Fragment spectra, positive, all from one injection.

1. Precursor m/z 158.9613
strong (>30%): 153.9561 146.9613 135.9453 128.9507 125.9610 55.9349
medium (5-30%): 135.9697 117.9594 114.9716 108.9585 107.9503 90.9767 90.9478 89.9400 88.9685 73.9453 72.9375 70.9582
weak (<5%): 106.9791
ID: Likely inorganic or metal-containing ion. Estimated probability 0.80. tR 0.0 min.

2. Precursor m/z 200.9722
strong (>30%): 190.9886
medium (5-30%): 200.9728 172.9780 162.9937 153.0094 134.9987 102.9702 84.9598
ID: Reads as calcium adduct ion (CaC8H3NO3+). Estimated probability 0.93. tR 0.2 min.

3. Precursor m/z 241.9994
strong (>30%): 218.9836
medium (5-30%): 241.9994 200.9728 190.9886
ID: Likely inorganic or metal-containing ion. Estimated probability 0.80. tR 0.2 min.

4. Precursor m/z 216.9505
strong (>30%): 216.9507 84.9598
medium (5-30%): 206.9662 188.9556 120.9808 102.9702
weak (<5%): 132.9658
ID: Likely inorganic or metal-containing ion. Estimated probability 0.80. tR 0.3 min.

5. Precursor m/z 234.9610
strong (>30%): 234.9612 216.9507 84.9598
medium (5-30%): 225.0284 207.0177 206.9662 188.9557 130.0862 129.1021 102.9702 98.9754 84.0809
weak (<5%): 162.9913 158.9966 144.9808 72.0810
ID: Reads as calcium adduct ion (CaC8H5NO3S+). Estimated probability 0.57. tR 0.3 min.

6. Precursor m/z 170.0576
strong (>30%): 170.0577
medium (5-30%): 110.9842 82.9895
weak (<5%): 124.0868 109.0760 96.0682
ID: Mass differences fit C3H9N to 110.9842. Candidate ion formulas, none certain: C4H13NO4P+ (score 0.64, explains 64%). If C4H13NO4P+: peaks explained: 110.9842 CH4O4P+, 82.9895 H4O3P+. tR 0.3 min.

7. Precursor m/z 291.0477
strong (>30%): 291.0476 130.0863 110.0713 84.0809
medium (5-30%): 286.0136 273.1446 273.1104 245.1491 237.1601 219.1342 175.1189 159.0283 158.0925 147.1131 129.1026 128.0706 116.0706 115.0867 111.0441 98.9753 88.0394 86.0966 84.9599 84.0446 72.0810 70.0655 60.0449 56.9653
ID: Fragments with one fitting formula: 158.0925 C6H12N3O2+, 130.0863 C6H12NO2+, 128.0706 C6H10NO2+, 116.0706 C5H10NO2+, 115.0867 C5H11N2O+, 111.0441 C6H7O2+, 110.0713 C5H8N3+, 88.0394 C3H6NO2+, 86.0966 C5H12N+, 84.0809 C5H10N+, 84.0446 C4H6NO+, 72.0810 C4H10N+, 70.0655 C4H8N+, 60.0449 C2H6NO+. tR 0.3 min.

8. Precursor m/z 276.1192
strong (>30%): 276.1193 [C10H18N3O6+ (precursor)] 84.0809 [C5H10N+]
medium (5-30%): 270.9546 258.1450 258.1087 [C10H16N3O5+ (H2O lost)] 242.9603 186.0873 [C7H12N3O3+ (C3H6O3 lost)] 170.0559 [C6H8N3O3+] 147.1128 [C6H15N2O2+] 132.0767 [C4H10N3O2+] 130.0862 [C6H12NO2+] 129.1022 [C6H13N2O+] 114.0662 [C4H8N3O+] 84.0445 [C4H6NO+] 74.0715
weak (<5%): 240.1352 240.0990 195.1129 175.1194 157.0974 [C7H13N2O2+] 116.0708 102.0549 [C4H8NO2+] 101.1075 [C5H13N2+] 98.0601 [C5H8NO+] 90.0551 [C3H8NO2+] 84.9599 72.0809 [C4H10N+] 70.0654 [C4H8N+]
ID: Tentative composition C10H18N3O6+. Class: Carboxylic acids and derivatives. A better scan would help confirm this. Estimated probability 0.79. tR 0.3 min.

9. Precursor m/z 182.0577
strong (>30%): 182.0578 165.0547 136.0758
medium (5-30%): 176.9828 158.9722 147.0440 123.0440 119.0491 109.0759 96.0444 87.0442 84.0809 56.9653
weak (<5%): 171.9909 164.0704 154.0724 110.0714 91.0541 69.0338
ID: Fragments with one fitting formula: 123.0440 C7H7O2+, 96.0444 C5H6NO+, 91.0541 C7H7+, 87.0442 C4H7O2+, 84.0809 C5H10N+, 69.0338 C4H5O+. tR 0.3 min.

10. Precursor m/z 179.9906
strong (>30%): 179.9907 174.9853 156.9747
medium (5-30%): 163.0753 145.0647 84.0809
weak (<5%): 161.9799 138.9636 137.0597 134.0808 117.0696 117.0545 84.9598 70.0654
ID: No confident match or formula. tR 0.3 min.

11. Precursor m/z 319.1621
strong (>30%): 319.1601 [C12H23N4O6+ (precursor)] 301.1512 [C12H21N4O5+ (H2O lost)] 84.0809 [C5H10N+]
medium (5-30%): 308.8762 302.1335 [C12H20N3O6+ (NH3 lost)] 274.1403 [C11H20N3O5+ (CH3NO lost)] 256.1292 [C11H18N3O4+ (CH5NO2 lost)] 204.1350 [C8H18N3O3+] 204.0981 [C7H14N3O4+] 175.1190 [C6H15N4O2+] 158.0925 [C6H12N3O2+] 147.1125 [C6H15N2O2+] 144.0653 [C6H10NO3+] 130.0865 [C6H12NO2+] 129.1022 [C6H13N2O+] 116.0705 [C5H10NO2+] 110.0713 [C5H8N3+] 72.0810 [C4H10N+] 70.0654 [C4H8N+] 60.0560
weak (<5%): 229.1159 186.1027 [C11H12N3+] 186.0879 [C7H12N3O3+] 185.0947 [C11H11N3+•] 156.0772 [C6H10N3O2+] 145.0971 [C6H13N2O2+] 130.0498 [C5H8NO3+] 112.0870 [C5H10N3+]
ID: C12H23N4O6+; most likely C12H22N4O6 as [M+H]+. No structure assigned. Estimated probability 0.73. tR 0.3 min.

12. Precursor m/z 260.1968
strong (>30%): 260.1969 [C12H26N3O3+ (precursor)] 147.1128 [C6H15N2O2+] 130.0863 [C6H12NO2+] 129.1022 [C6H13N2O+] 86.0965 [C5H12N+] 84.0809 [C5H10N+]
medium (5-30%): 243.1705 [C12H23N2O3+ (NH3 lost)] 242.1866 [C12H24N3O2+ (H2O lost)] 180.1018 101.1074 [C5H13N2+] 70.0654 [C4H8N+]
weak (<5%): 214.1204 147.0766 [C5H11N2O3+] 114.0661 [C4H8N3O+] 84.0445 [C4H6NO+] 72.0811 [C4H10N+]
ID: C12H26N3O3+; most likely C12H25N3O3 as [M+H]+. No structure assigned. Class: Carboxylic acids and derivatives. Estimated probability 0.98. tR 0.3 min.
Structure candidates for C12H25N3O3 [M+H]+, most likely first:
20% isoleucyl-lysine, CCC(C)C(N)C(=O)NC(CCCCN)C(=O)O
12% leucyllysine, CC(C)CC(N)C(=O)NC(CCCCN)C(=O)O
68% other

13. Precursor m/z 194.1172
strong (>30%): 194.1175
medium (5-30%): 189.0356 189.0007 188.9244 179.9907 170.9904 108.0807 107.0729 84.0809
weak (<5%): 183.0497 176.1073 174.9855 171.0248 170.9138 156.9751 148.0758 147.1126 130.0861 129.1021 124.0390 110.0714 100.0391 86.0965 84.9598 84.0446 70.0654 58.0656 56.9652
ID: Tentative composition C11H16NO2+. tR 0.3 min.

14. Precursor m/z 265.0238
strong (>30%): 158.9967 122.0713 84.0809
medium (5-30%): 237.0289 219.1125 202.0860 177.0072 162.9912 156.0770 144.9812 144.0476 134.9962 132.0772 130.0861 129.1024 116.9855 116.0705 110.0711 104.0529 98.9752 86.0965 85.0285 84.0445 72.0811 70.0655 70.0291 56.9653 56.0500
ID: Reads as calcium adduct ion (CaC7H13O8+). Estimated probability 0.52. tR 0.3 min.

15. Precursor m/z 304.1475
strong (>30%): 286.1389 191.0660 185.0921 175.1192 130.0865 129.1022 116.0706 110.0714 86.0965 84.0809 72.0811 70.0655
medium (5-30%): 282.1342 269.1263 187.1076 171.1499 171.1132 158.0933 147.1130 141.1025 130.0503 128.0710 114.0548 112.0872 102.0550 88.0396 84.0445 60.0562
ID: Fragments with one fitting formula: 147.1130 C6H15N2O2+, 141.1025 C7H13N2O+, 130.0865 C6H12NO2+, 129.1022 C6H13N2O+, 116.0706 C5H10NO2+, 112.0872 C5H10N3+, 110.0714 C5H8N3+, 102.0550 C4H8NO2+, 88.0396 C3H6NO2+, 86.0965 C5H12N+, 84.0809 C5H10N+, 84.0445 C4H6NO+, 72.0811 C4H10N+, 70.0655 C4H8N+. tR 0.4 min.

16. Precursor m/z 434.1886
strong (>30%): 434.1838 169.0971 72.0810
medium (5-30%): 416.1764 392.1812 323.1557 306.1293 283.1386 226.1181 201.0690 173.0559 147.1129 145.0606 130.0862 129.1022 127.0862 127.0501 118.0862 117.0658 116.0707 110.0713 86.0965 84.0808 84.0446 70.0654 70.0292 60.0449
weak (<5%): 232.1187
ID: Fragments with one fitting formula: 173.0559 C6H9N2O4+, 169.0971 C8H13N2O2+, 147.1129 C6H15N2O2+, 145.0606 C5H9N2O3+, 130.0862 C6H12NO2+, 129.1022 C6H13N2O+, 127.0501 C5H7N2O2+, 118.0862 C5H12NO2+, 117.0658 C4H9N2O2+, 116.0707 C5H10NO2+, 110.0713 C5H8N3+, 86.0965 C5H12N+, 84.0808 C5H10N+, 84.0446 C4H6NO+, 72.0810 C4H10N+, 70.0654 C4H8N+, 70.0292 C3H4NO+, 60.0449 C2H6NO+. tR 0.4 min.

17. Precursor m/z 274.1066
strong (>30%): 274.1072 [C15H16NO4+ (precursor)]
medium (5-30%): 215.0942 [C13H13NO2+•] 187.1068 175.1190 130.0865 129.1023 116.0706 [C5H10NO2+] 86.0965 84.0809 [C5H10N+] 84.0445 [C4H6NO+] 72.0811 [C4H10N+] 70.0654 [C4H8N+]
weak (<5%): 257.1605 228.1221 215.1392 186.1012 159.0774 158.0923 147.1129 142.0976 131.0896 130.0500 [C5H8NO3+] 121.0282 [C7H5O2+] 110.0714 85.0842 74.0603 [C3H8NO+] 60.0561 60.0448 [C2H6NO+]
ID: Tentative composition C15H16NO4+. The call may need more than this one scan. Estimated probability 0.59. tR 0.4 min.

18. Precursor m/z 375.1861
strong (>30%): 201.1235 [C9H17N2O3+] 200.1394 [C9H18N3O2+] 147.1129 [C6H15N2O2+] 147.0762 [C5H11N2O3+] 130.0864 [C6H12NO2+] 129.1023 [C6H13N2O+] 86.0966 [C5H12N+] 84.0809 [C5H10N+] 72.0811 [C4H10N+]
medium (5-30%): 357.2152 357.1757 [C15H25N4O6+ (H2O lost)] 339.0619 262.1410 240.0980 [C10H14N3O4+] 229.1182 [C10H17N2O4+] 197.1284 [C10H17N2O2+] 196.1442 [C10H18N3O+] 183.1128 [C9H15N2O2+] 175.1195 [C6H15N4O2+] 134.0451 [C4H8NO4+] 133.0608 [C4H9N2O3+] 130.0498 [C5H8NO3+] 129.0661 [C5H9N2O2+] 118.0866 [C5H12NO2+] 116.0706 [C5H10NO2+] 102.0555 [C4H8NO2+] 84.0446 [C4H6NO+] 70.0656 [C4H8N+]
ID: Tentatively Asp-Leu-Gln, CC(C)CC(NC(=O)C(N)CC(=O)O)C(=O)NC(CCC(N)=O)C(=O)O or a related isomer (C15H26N4O7, [M+H]+). Estimated probability 0.51. tR 0.5 min.

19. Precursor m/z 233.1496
strong (>30%): 187.1442 [C9H19N2O2+ (CH2O2 lost)] 132.1020 [C6H14NO2+] 74.0604 [C3H8NO+]
medium (5-30%): 233.1497 [C10H21N2O4+ (precursor)] 215.1393 [C10H19N2O3+ (H2O lost)] 101.0710 [C4H9N2O+] 86.0966 [C5H12N+] 56.0501 [C3H6N+]
weak (<5%): 84.0446 [C4H6NO+]
ID: C10H21N2O4+; most likely C10H20N2O4 as [M+H]+. No structure assigned. Class: Carboxylic acids and derivatives. Estimated probability 0.99. tR 0.5 min.
Structure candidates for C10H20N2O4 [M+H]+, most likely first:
30% Threonylleucine, CC(C)CC(NC(=O)C(N)C(C)O)C(=O)O
10% Thr-Ile, CCC(C)C(NC(=O)C(N)C(C)O)C(=O)O
60% other

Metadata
Sample origin: Homo sapiens
MS platform: Q Exactive
Material: feces
Clinical group: rheumatoid arthritis
Time: 14 days before diet
Treatment: Rox diet
Title: Pilot Data - Human Rheumatoid arthritis
